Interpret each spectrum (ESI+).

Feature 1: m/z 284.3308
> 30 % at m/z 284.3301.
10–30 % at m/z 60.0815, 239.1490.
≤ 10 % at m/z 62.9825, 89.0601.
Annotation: Composition C19H42N+; not identified further. Elutes at 1141 s. CE 40.

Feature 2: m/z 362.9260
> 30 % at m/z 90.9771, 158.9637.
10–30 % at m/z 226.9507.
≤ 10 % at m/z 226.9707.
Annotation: Reads as inorganic or metal-containing ion. Elutes at 1143 s. CE 40.

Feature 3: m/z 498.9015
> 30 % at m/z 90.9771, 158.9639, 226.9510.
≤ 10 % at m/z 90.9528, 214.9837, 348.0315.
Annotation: Probably not a sample metabolite as such: salt cluster ion, C7H3O10F6Na6+. Elutes at 1143 s. CE 40.

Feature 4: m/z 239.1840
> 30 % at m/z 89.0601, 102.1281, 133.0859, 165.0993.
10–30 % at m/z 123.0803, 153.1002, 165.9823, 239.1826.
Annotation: Fragments with one fitting formula: 102.1281 C6H16N+. No formula scored well. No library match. Elutes at 1143 s. CE 40.

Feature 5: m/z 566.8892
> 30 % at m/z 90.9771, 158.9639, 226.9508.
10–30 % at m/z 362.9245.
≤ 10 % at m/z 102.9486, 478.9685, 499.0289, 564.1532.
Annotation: Reads as inorganic or metal-containing ion. Elutes at 1143 s. CE 40.

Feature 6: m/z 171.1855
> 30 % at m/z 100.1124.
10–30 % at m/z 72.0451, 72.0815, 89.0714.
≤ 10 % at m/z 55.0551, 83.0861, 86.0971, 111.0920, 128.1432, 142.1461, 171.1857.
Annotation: C10H23N2+; most likely C10H22N2 as [M+H]+. No structure assigned. The spectrum may be mixed. Elutes at 1144 s. CE 40.
Peak formulas, by exact mass: m/z 55.0551 C4H7+ (C6H16N2 lost); m/z 72.0815 C4H10N+ (C6H13N lost); m/z 100.1124 C6H14N+ (C4H9N lost); m/z 128.1432 C8H18N+ (C2H5N lost); m/z 171.1857 C10H23N2+ precursor

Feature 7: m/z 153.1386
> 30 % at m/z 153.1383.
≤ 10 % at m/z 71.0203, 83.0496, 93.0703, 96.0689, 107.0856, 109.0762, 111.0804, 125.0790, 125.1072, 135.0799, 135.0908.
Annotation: Tentative composition C9H17N2+. Elutes at 1144 s. CE 40.

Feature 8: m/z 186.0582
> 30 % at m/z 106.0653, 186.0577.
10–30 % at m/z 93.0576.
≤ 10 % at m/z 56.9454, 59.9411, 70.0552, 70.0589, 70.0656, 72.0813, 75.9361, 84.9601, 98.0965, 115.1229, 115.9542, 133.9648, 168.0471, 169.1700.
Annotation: Tentative composition C8H12NO2S+. This spectrum alone may not be enough to confirm it. Elutes at 1145 s. CE 40.
Peak formulas, by exact mass: m/z 70.0656 C4H8N+ (C4H4O2S lost); m/z 72.0813 C4H10N+ (C4H2O2S lost); m/z 93.0576 C6H7N+•; m/z 98.0965 C6H12N+ (C2O2S lost); m/z 106.0653 C7H8N+ (CH4O2S lost); m/z 186.0577 C8H12NO2S+ precursor

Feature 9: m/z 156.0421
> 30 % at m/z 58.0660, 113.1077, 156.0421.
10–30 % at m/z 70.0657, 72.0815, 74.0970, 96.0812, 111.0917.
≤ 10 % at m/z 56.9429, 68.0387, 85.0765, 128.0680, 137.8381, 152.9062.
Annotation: Precursor loses H3PO4 to 58.0660. Fragments with one fitting formula: 72.0815 C4H10N+, 58.0660 C3H8N+. No formula scored well. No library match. The spectrum may be mixed. Elutes at 1149 s. CE 40.

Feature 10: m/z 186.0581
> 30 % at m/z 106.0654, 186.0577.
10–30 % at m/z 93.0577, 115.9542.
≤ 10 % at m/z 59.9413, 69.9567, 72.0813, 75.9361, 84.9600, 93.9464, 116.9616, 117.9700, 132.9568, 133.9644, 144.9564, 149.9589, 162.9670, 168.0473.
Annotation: Tentative composition C8H12NO2S+. This spectrum alone may not be enough to confirm it. Elutes at 1192 s. CE 40.
Peak formulas, by exact mass: m/z 93.0577 C6H7N+•; m/z 106.0654 C7H8N+ (CH4O2S lost); m/z 168.0473 C8H10NOS+ (H2O lost); m/z 186.0577 C8H12NO2S+ precursor

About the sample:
Sample origin: Mus musculus
Acquired on: Thermo Q Exactive Plus Orbitrap
Method: positive ion mode, reversed phase C18
Treatment: transverse aortic constriction
Genotype: Fgf21 floxed control (wild type)
Time: 2 weeks post-surgery
Material: heart
Sample: surgery: TAC
Dataset: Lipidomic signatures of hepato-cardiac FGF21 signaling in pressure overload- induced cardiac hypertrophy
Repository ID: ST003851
